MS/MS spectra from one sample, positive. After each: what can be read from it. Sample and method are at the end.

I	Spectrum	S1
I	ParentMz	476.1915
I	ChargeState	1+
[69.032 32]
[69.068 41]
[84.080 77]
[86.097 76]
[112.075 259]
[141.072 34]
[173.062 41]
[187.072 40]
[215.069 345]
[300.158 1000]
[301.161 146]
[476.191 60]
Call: C24H30NO9+; most likely C24H29NO9 as [M+H]+. No structure assigned. Observed at 1483 s.
Annotated peaks: m/z 84.080 C5H10N+; m/z 86.097 C5H12N+; m/z 112.075 C6H10NO+; m/z 215.069 C13H11O3+; m/z 300.158 C18H22NO3+; m/z 476.191 precursor

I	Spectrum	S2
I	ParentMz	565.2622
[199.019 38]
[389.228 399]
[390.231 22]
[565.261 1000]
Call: Best ion formula, uncertain: C27H42NaO11+. A better scan would help confirm this. Observed at 1484 s.
Ranked candidates for C27H42O11 [M+Na]+: CC12CCC(O)CC1CCC1C2C(O)CC2(C)C1CCC2(O)C(=O)COC1OC(C(=O)O)C(O)C(O)C1O 0.13; none of these 0.87
Annotated peaks: m/z 389.228 C21H34NaO5+; m/z 565.261 precursor

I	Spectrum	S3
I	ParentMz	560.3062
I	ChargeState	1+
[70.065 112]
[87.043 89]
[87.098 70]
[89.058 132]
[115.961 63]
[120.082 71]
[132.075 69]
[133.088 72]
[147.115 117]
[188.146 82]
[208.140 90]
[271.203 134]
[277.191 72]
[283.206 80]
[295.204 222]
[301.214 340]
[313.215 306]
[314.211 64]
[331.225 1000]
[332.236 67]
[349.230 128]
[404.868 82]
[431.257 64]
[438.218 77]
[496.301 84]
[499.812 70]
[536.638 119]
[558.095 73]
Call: Best ion formula, uncertain: C27H46NO11+. Observed at 1488 s.
Annotated peaks: m/z 87.043 C4H7O2+; m/z 283.206 C20H27O+; m/z 295.204 C21H27O+; m/z 331.225 C21H31O3+; m/z 332.236 C24H30N+

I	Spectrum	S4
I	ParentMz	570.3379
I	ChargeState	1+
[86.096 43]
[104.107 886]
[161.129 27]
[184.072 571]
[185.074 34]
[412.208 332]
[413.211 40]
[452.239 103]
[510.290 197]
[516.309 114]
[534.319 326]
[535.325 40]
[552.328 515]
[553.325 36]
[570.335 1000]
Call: Mass differences fit H2O to 552.328. Low-mass fragments fit 104.107 C5H14NO+. Often a marker: 104.107 (choline); isomers are possible. Candidate ion formulas, none certain: C31H49NNaO7+, score 0.31. Observed at 1498 s.

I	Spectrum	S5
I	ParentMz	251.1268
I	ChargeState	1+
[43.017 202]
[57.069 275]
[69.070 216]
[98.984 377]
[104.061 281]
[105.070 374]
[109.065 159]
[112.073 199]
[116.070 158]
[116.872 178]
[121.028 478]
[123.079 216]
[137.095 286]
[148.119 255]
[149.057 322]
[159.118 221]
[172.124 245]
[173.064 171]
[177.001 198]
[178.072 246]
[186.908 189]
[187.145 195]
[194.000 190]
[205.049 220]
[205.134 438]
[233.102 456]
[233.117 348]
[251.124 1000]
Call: Low-mass fragments fit 116.070 C5H10NO2+, 109.065 C7H9O+, 105.070 C8H9+, 69.070 C5H9+, 57.069 C4H9+, 43.017 C2H3O+. Observed at 1500 s.

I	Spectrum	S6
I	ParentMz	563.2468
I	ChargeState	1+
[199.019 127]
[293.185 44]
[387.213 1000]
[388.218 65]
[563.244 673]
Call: Best ion formula, uncertain: C27H40NaO11+. A better scan would help confirm this. Observed at 1502 s.
Annotated peaks: m/z 387.213 C21H32NaO5+; m/z 563.244 precursor

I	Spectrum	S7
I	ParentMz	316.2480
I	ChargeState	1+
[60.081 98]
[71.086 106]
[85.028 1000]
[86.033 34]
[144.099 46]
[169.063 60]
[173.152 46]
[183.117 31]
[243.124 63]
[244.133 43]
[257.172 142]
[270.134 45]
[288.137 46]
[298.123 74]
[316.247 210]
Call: Best ion formula, uncertain: C17H34NO4+. The call may need more than this one scan. Observed at 1502 s.
Annotated peaks: m/z 60.081 C3H10N+; m/z 71.086 C5H11+; m/z 85.028 C4H5O2+; m/z 316.247 precursor

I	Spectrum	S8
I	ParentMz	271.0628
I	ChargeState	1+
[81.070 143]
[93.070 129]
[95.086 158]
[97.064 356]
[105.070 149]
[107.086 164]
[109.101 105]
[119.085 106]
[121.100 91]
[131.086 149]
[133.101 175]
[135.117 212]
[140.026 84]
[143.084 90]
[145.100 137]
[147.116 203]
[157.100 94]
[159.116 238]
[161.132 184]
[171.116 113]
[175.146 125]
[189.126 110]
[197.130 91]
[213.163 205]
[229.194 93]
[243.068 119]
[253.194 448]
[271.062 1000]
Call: Mass differences fit CO to 243.068. Low-mass fragments fit 147.116 C11H15+, 145.100 C11H13+, 135.117 C10H15+, 133.101 C10H13+, 131.086 C10H11+, 121.100 C9H13+, 119.085 C9H11+, 109.101 C8H13+, 105.070 C8H9+, 95.086 C7H11+, 93.070 C7H9+, 81.070 C6H9+. Observed at 1504 s.

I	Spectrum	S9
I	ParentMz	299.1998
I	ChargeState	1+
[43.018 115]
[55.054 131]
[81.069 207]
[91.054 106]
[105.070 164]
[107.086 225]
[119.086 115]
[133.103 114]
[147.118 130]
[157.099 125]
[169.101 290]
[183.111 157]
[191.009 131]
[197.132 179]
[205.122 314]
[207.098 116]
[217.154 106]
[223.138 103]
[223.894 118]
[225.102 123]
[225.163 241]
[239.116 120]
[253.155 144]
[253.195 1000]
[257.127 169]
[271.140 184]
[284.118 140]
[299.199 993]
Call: Best ion formula, uncertain: C20H27O2+. Observed at 1537 s.
Annotated peaks: m/z 43.018 C2H3O+; m/z 55.054 C4H7+; m/z 81.069 C6H9+; m/z 91.054 C7H7+; m/z 105.070 C8H9+; m/z 169.101 C13H13+; m/z 197.132 C15H17+; m/z 205.122 C13H17O2+ (loss of C7H10); m/z 225.163 C17H21+ (loss of C3H6O2); m/z 253.195 C19H25+ (loss of CH2O2); m/z 299.199 precursor

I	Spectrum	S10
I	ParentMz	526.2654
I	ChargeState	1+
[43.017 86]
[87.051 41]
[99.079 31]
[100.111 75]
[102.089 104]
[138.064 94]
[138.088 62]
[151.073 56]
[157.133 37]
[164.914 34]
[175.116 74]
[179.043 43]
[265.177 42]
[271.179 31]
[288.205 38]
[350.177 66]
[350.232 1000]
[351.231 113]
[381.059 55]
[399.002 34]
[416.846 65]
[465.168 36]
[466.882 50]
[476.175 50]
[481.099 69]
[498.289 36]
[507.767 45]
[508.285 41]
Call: Best ion formula, uncertain: C26H40NO10+. Observed at 1539 s.
Annotated peaks: m/z 43.017 C2H3O+; m/z 100.111 C6H14N+; m/z 350.232 C20H32NO4+; m/z 351.231 C24H31O2+

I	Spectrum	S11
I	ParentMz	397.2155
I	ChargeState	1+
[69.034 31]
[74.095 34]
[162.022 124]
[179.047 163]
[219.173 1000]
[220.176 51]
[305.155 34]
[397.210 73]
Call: Best ion formula, uncertain: C20H33N2O4S+. Class: Carboxylic acids and derivatives. Observed at 1545 s.
Annotated peaks: m/z 162.022 C5H8NO3S+; m/z 219.173 C15H23O+; m/z 397.210 precursor

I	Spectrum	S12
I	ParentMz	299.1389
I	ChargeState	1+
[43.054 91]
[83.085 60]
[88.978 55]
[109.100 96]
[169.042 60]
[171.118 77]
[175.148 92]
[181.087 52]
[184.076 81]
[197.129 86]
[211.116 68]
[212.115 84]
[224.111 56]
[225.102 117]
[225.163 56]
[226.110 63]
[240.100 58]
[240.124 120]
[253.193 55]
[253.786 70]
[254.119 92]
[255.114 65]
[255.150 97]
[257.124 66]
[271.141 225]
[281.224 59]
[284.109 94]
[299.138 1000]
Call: Mass differences fit CO2 to 255.150. Low-mass fragments fit 109.100 C8H13+, 83.085 C6H11+, 43.054 C3H7+. Observed at 1550 s.

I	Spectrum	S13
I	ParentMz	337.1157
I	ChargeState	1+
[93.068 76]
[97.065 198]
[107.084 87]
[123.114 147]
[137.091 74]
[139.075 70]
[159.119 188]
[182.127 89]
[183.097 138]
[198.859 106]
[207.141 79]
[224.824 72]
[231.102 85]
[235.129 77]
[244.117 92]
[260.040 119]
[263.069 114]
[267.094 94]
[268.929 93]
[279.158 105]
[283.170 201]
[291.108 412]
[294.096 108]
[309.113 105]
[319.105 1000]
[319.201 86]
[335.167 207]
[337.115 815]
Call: C17H18N2NaO4+; most likely C17H18N2O4 as [M+Na]+. No structure assigned. This ion alone may not settle the call. Observed at 1554 s.
Annotated peaks: m/z 97.065 C6H9O+; m/z 139.075 C8H11O2+; m/z 231.102 C14H15O3+; m/z 291.108 C16H16N2NaO2+ (loss of CH2O2); m/z 294.096 C15H15N2NaO3+•; m/z 319.105 C17H16N2NaO3+ (loss of H2O); m/z 337.115 precursor

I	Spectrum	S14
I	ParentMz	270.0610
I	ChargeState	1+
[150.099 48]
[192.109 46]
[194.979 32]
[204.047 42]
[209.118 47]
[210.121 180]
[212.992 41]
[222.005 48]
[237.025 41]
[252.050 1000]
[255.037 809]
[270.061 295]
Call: Best ion formula, uncertain: C12H16NO2S2+. Observed at 1560 s.
Annotated peaks: m/z 204.047 C11H10NOS+ (loss of CH6OS); m/z 252.050 C12H14NOS2+ (loss of H2O); m/z 255.037 C11H13NO2S2+•; m/z 270.061 precursor

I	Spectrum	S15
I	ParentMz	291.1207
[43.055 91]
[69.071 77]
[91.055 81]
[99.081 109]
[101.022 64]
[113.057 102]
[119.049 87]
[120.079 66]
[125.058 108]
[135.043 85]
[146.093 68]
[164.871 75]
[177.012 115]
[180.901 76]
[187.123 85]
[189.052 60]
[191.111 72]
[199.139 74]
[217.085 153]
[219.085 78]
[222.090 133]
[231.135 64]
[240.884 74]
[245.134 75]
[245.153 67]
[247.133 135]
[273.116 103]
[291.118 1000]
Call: Low-mass fragments fit 99.081 C6H11O+, 91.055 C7H7+. Often a marker: 91.055 (benzyl or tropylium); isomers are possible. Observed at 1562 s.

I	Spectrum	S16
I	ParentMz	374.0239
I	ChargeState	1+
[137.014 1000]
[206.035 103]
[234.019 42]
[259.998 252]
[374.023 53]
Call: [M+Na]+ of C14H13N3O4S2, probably Meloxicam, Cc1cnc(NC(=O)C2=C(O)c3ccccc3S(=O)(=O)N2C)s1. Class: Benzothiazines. Observed at 1564 s.
Ranked candidates for C14H13N3O4S2 [M+Na]+: Meloxicam, Cc1cnc(NC(=O)C2=C(O)c3ccccc3S(=O)(=O)N2C)s1 0.89; Cc1csc(NC(=O)C2=C(O)c3ccccc3S(=O)(=O)N2C)n1 0.05; none of these 0.06
Annotated peaks: m/z 137.014 C4H6N2NaS+; m/z 234.019 C9H9NNaO3S+; m/z 259.998 C10H7NNaO4S+; m/z 374.023 precursor

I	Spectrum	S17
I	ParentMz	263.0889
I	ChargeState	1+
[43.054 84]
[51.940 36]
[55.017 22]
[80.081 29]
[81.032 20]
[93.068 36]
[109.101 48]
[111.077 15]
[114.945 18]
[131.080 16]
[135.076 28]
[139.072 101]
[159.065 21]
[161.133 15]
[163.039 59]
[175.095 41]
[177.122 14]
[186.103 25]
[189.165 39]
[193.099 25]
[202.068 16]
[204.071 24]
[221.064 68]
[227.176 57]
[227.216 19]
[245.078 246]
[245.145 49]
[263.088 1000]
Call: Best ion formula, uncertain: C12H16NaO5+. Observed at 1570 s.
Annotated peaks: m/z 43.054 C3H7+; m/z 55.017 C3H3O+; m/z 81.032 C3H6NaO+; m/z 109.101 C8H13+; m/z 111.077 C5H12NaO+; m/z 139.072 C6H12NaO2+; m/z 159.065 C7H11O4+; m/z 163.039 C9H7O3+; m/z 245.078 C12H14NaO4+ (loss of H2O); m/z 263.088 precursor

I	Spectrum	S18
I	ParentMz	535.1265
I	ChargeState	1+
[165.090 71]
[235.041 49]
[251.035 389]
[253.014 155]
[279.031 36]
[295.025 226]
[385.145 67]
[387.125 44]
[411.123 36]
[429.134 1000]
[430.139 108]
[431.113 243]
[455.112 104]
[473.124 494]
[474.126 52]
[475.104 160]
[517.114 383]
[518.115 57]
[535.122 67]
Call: Mass differences fit H2O to 517.114, C2H4O2 to 475.104. Candidate ion formulas, none certain: C28H24ClN2O7+, score 0.09. Observed at 1572 s.

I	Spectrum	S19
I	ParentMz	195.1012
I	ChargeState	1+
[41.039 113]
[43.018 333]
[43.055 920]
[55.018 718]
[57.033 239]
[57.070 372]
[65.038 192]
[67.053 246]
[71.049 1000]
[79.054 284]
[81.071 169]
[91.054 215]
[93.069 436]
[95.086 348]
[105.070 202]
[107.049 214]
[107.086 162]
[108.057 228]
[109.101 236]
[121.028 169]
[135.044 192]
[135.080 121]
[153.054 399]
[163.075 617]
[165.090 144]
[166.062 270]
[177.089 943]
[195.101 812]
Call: C11H15O3+; most likely C11H14O3 as [M+H]+. No structure assigned. Observed at 1572 s.
Annotated peaks: m/z 41.039 C3H5+; m/z 43.018 C2H3O+; m/z 43.055 C3H7+; m/z 55.018 C3H3O+; m/z 57.033 C3H5O+; m/z 57.070 C4H9+; m/z 65.038 C5H5+; m/z 67.053 C5H7+; m/z 71.049 C4H7O+; m/z 79.054 C6H7+; m/z 91.054 C7H7+; m/z 93.069 C7H9+; m/z 95.086 C7H11+; m/z 105.070 C8H9+ (loss of C3H6O3); m/z 107.049 C7H7O+ (loss of C4H8O2); m/z 107.086 C8H11+ (loss of C3H4O3); m/z 108.057 C7H8O+•; m/z 109.101 C8H13+ (loss of C3H2O3); m/z 121.028 C7H5O2+ (loss of C4H10O); m/z 135.044 C8H7O2+ (loss of C3H8O); m/z 135.080 C9H11O+ (loss of C2H4O2); m/z 153.054 C8H9O3+ (loss of C3H6); m/z 163.075 C10H11O2+ (loss of CH4O); m/z 165.090 C10H13O2+ (loss of CH2O); m/z 166.062 C9H10O3+•; m/z 195.101 precursor

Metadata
Species: Homo sapiens
Acquired on: 6545 Q-TOF LC/MS
Study: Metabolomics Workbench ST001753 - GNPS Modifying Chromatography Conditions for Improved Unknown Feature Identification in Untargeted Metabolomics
Tags: GNPS
